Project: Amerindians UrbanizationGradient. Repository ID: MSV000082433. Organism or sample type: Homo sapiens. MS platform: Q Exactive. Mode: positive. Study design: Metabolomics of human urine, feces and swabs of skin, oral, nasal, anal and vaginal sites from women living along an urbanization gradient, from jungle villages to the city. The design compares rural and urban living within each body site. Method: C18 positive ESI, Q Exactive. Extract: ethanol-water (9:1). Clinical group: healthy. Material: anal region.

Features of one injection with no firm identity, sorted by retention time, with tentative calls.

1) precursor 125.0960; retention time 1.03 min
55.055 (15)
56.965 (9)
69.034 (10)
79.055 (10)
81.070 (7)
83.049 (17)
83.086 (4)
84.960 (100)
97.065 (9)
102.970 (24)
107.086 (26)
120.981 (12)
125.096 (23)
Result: Tentative composition C8H13O+. Possibly formed in the source. Some main peaks are unassigned, so the spectrum may be mixed.

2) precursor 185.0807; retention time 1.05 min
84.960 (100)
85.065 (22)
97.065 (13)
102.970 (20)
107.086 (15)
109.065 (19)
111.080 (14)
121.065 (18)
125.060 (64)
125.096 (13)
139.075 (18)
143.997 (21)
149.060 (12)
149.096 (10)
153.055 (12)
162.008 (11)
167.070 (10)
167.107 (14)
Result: C9H13O4+; most likely C9H12O4 as [M+H]+. No structure assigned.
Peak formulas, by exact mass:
- 167.070 = C9H11O3+ (loss of H2O)
- 153.055 = C8H9O3+ (loss of CH4O)
- 149.060 = C9H9O2+ (loss of 2 H2O)
- 139.075 = C8H11O2+ (loss of CH2O2)
- 125.060 = C7H9O2+ (loss of C2H4O2)
- 121.065 = C8H9O+ (loss of CH2O2 + H2O)
- 111.080 = C7H11O+ (loss of C2H2O3)
- 109.065 = C7H9O+ (loss of C2H4O3)
- 107.086 = C8H11+ (loss of CH2O4)
- 97.065 = C6H9O+ (loss of C3H4O3)
- 85.065 = C5H9O+

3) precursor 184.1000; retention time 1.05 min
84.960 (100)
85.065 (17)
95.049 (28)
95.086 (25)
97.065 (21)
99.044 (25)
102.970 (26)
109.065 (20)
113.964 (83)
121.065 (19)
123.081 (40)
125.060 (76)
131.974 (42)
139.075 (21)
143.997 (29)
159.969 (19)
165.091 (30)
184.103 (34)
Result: Formula: undetermined. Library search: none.

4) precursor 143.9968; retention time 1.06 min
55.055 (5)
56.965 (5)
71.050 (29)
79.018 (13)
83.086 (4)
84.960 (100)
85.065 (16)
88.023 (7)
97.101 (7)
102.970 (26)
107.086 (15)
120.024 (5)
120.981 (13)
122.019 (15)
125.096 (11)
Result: Reads as calcium adduct ion (CaC3H6NO3+).

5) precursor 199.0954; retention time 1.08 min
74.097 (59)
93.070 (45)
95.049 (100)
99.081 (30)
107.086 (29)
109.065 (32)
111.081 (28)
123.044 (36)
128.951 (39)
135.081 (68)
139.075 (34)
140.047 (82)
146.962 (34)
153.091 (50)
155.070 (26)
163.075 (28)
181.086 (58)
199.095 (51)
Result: C10H15O4+; most likely C10H14O4 as [M+H]+. No structure assigned. A better scan would help confirm this.
Candidates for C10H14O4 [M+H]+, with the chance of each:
- 16% 1-(2-methyl-5-oxooxolan-2-yl)pentane-1,4-dione, CC(=O)CCC(=O)C1(C)CCC(=O)O1
- 4% CC1C2OC3(C)CC(=O)C1CC3(O)O2
- 3% decane-2,3,8,9-tetrone, CC(=O)C(=O)CCCCC(=O)C(C)=O
- 3% 2-(3-carboxy-2-hydroxypropyl)-3-methyl-2-cyclopentenone, CC1=C(CC(O)CC(=O)O)C(=O)CC1
- 74% other
Peak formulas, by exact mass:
- 199.095 = precursor
- 181.086 = C10H13O3+ (loss of H2O)
- 163.075 = C10H11O2+ (loss of 2 H2O)
- 155.070 = C8H11O3+ (loss of C2H4O)
- 153.091 = C9H13O2+ (loss of CH2O2)
- 140.047 = C7H8O3+•
- 139.075 = C8H11O2+ (loss of C2H4O2)
- 135.081 = C9H11O+ (loss of CH2O2 + H2O)
- 123.044 = C7H7O2+ (loss of C3H8O2)
- 111.081 = C7H11O+ (loss of C3H4O3)
- 109.065 = C7H9O+ (loss of C3H6O3)
- 107.086 = C8H11+ (loss of C2H4O4)
- 99.081 = C6H11O+
- 95.049 = C6H7O+
- 93.070 = C7H9+

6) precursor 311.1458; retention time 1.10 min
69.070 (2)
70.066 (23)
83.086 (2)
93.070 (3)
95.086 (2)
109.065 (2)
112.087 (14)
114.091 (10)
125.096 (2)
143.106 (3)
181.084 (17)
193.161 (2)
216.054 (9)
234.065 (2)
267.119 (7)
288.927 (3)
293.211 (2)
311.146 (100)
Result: By mass alone: 114.091 C6H12NO+, 95.086 C7H11+, 93.070 C7H9+, 83.086 C6H11+, 70.066 C4H8N+, 69.070 C5H9+. Commonly read as 70.066 (proline immonium), though other structures fit. Formula: undetermined. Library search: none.

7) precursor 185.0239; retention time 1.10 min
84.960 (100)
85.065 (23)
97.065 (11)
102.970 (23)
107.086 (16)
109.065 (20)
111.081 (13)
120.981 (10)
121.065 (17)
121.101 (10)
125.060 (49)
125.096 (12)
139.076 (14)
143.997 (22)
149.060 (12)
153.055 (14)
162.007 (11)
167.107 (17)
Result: Reads as calcium adduct ion (CaC6H8N3Na+). A better scan would help confirm this.

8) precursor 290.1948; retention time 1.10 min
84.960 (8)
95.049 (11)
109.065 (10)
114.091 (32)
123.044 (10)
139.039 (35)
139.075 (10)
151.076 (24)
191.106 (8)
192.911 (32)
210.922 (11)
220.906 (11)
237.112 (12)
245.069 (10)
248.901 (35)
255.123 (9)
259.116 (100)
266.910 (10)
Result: Formula: undetermined. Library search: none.

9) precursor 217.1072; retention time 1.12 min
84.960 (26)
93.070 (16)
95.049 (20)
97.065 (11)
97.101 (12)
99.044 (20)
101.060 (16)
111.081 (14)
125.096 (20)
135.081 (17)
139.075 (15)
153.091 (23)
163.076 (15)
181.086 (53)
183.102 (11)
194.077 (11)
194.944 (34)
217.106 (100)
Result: Neutral losses: 2 H2O to 181.086, 3 H2O to 163.076, CH2O2 + H2O to 153.091. By mass alone: 111.081 C7H11O+, 101.060 C5H9O2+, 97.101 C7H13+, 97.065 C6H9O+, 93.070 C7H9+. Formula: undetermined. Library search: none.

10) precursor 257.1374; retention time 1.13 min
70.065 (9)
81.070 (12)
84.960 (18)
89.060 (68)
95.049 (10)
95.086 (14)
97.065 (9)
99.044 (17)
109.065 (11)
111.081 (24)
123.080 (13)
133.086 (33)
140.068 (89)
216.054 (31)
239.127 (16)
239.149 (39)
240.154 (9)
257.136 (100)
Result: Neutral losses: H2O to 239.127, C6H10O4 to 111.081, C6H10O5 to 95.086. By mass alone: 111.081 C7H11O+, 97.065 C6H9O+, 95.086 C7H11+, 95.049 C6H7O+, 89.060 C4H9O2+, 81.070 C6H9+, 70.065 C4H8N+. Commonly read as 89.060 (polyethylene glycol unit), though other structures fit. Formula: undetermined. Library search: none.

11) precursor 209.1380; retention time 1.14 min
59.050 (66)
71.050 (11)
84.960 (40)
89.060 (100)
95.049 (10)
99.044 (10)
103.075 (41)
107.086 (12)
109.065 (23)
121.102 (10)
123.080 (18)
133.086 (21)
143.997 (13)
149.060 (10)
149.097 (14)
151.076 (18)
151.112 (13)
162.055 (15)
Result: [M+H]+ of C9H20O5; a weak lead is COCCOCCOCCOCCO or something close to it.
Candidates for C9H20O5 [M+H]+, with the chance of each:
- 42% COCCOCCOCCOCCO
- 58% other
Peak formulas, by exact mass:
- 133.086 = C6H13O3+ (loss of C3H8O2)
- 109.065 = C7H9O+
- 107.086 = C8H11+
- 103.075 = C5H11O2+
- 99.044 = C5H7O2+
- 95.049 = C6H7O+
- 89.060 = C4H9O2+
- 71.050 = C4H7O+
- 59.050 = C3H7O+

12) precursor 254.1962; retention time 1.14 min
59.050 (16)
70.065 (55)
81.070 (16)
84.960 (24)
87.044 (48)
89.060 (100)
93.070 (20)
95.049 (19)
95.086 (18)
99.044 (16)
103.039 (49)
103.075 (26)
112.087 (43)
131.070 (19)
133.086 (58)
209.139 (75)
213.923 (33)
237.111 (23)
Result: Tentative composition C11H28NO5+. A better scan would help confirm this.
Peak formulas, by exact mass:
- 209.139 = C9H21O5+ (loss of C2H7N)
- 133.086 = C6H13O3+
- 131.070 = C6H11O3+
- 103.075 = C5H11O2+
- 103.039 = C4H7O3+
- 99.044 = C5H7O2+
- 95.086 = C7H11+
- 95.049 = C6H7O+
- 93.070 = C7H9+
- 89.060 = C4H9O2+
- 87.044 = C4H7O2+
- 81.070 = C6H9+
- 59.050 = C3H7O+

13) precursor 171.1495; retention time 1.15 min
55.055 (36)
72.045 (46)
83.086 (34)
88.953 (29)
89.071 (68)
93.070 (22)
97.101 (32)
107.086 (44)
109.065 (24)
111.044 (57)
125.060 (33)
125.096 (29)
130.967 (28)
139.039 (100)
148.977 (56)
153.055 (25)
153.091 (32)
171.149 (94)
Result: Tentative composition C9H19N2O+.

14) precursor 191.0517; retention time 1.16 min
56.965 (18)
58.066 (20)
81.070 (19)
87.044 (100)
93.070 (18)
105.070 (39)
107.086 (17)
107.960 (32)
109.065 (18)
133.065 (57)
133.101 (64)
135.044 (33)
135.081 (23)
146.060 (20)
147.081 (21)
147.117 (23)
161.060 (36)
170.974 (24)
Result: By mass alone: 105.070 C8H9+, 93.070 C7H9+. Formula: undetermined. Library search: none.

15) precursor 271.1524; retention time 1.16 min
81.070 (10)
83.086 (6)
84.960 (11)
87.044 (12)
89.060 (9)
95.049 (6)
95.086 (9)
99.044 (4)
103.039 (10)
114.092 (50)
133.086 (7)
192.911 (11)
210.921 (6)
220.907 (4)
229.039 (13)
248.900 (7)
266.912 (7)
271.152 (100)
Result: Tentative composition C12H24NaO5+. A better scan would help confirm this.

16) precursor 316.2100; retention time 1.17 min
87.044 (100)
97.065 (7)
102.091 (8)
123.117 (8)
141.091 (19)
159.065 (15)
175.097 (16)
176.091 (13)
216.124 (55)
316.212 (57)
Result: [M+H]+ of C16H29NO5; a weak lead is COC(=O)CCC(=O)OCCN1C(C)(C)CC(O)CC1(C)C or something close to it.
Candidates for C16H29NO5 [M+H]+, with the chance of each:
- 21% COC(=O)CCC(=O)OCCN1C(C)(C)CC(O)CC1(C)C
- 4% CC1(C)CC(O)CC(C)(C)N1CCOC(=O)CCCC(=O)O (in silico)
- 75% other
Peak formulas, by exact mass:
- 316.212 = precursor
- 216.124 = C10H18NO4+
- 176.091 = C7H14NO4+
- 175.097 = C8H15O4+
- 159.065 = C7H11O4+
- 141.091 = C8H13O2+
- 123.117 = C9H15+
- 102.091 = C5H12NO+
- 97.065 = C6H9O+
- 87.044 = C4H7O2+

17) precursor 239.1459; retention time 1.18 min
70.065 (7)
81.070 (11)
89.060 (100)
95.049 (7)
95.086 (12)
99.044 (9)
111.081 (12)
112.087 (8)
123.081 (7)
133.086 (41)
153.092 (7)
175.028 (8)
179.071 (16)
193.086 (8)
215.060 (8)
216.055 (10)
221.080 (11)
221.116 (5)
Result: By mass alone: 111.081 C7H11O+, 95.086 C7H11+, 81.070 C6H9+. Formula: undetermined. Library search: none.

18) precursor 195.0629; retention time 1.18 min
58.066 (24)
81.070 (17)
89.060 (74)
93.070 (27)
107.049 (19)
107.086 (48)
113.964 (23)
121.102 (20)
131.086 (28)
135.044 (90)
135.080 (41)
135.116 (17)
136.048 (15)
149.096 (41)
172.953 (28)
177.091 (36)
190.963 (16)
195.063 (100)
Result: By mass alone: 93.070 C7H9+, 89.060 C4H9O2+, 81.070 C6H9+, 58.066 C3H8N+. Commonly read as 89.060 (polyethylene glycol unit), though other structures fit. Formula: undetermined. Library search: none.

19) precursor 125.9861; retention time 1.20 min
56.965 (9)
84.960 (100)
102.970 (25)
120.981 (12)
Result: Reads as calcium adduct ion (CaC3H4NO2+).

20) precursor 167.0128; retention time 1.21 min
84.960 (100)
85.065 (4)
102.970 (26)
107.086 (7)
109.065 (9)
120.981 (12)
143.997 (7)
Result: Reads as inorganic or metal-containing ion.

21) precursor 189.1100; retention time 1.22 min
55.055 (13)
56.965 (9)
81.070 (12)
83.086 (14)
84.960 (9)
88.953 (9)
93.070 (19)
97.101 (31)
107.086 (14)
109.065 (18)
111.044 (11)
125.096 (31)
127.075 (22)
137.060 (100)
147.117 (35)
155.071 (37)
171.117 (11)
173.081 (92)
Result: C9H17O4+; most likely C9H16O4 as [M+H]+. No structure assigned.
Peak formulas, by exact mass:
- 173.081 = C8H13O4+ (loss of CH4)
- 155.071 = C8H11O3+ (loss of CH6O)
- 137.060 = C8H9O2+ (loss of CH8O2)
- 127.075 = C7H11O2+ (loss of C2H6O2)
- 111.044 = C6H7O2+ (loss of C3H10O2)
- 109.065 = C7H9O+ (loss of C2H8O3)
- 107.086 = C8H11+ (loss of CH6O4)
- 97.101 = C7H13+ (loss of C2H4O4)
- 93.070 = C7H9+ (loss of C2H8O4)
- 83.086 = C6H11+
- 81.070 = C6H9+
- 55.055 = C4H7+

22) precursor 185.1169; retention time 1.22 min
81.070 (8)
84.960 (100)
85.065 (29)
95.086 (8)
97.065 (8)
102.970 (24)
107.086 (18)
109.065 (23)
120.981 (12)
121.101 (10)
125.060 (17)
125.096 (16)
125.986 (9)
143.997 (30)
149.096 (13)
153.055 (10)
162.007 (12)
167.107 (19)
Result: C10H17O3+; most likely C10H16O3 as [M+H]+. No structure assigned. Some main peaks are unassigned, so the spectrum may be mixed.

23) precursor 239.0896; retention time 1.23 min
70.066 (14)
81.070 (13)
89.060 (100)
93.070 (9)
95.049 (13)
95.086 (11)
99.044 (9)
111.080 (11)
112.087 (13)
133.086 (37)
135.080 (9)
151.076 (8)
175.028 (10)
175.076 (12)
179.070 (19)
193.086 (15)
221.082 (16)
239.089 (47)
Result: By mass alone: 133.086 C6H13O3+, 99.044 C5H7O2+, 95.086 C7H11+, 95.049 C6H7O+, 93.070 C7H9+, 89.060 C4H9O2+, 81.070 C6H9+, 70.066 C4H8N+. Commonly read as 133.086 (polyethylene glycol unit), 89.060 (polyethylene glycol unit), though other structures fit. Formula: undetermined. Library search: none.

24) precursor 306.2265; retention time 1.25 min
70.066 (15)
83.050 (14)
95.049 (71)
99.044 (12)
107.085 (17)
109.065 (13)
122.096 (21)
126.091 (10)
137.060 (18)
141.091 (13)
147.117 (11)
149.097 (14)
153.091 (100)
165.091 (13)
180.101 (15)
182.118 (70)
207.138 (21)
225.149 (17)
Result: Tentative composition C15H32NO5+. The call may need more than this one scan.
Peak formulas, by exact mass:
- 225.149 = C13H21O3+ (loss of C2H11NO2)
- 207.138 = C13H19O2+ (loss of C2H13NO3)
- 165.091 = C10H13O2+
- 153.091 = C9H13O2+
- 147.117 = C11H15+
- 141.091 = C8H13O2+
- 137.060 = C8H9O2+
- 109.065 = C7H9O+
- 107.085 = C8H11+
- 99.044 = C5H7O2+
- 95.049 = C6H7O+
- 83.050 = C5H7O+

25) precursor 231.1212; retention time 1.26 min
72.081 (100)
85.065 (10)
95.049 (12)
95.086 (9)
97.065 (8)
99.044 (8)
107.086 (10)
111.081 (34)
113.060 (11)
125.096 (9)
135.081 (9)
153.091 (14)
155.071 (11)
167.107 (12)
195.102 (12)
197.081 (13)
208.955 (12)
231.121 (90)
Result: By mass alone: 155.071 C8H11O3+, 111.081 C7H11O+, 107.086 C8H11+, 99.044 C5H7O2+, 97.065 C6H9O+, 95.086 C7H11+, 95.049 C6H7O+, 72.081 C4H10N+. Formula: undetermined. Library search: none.
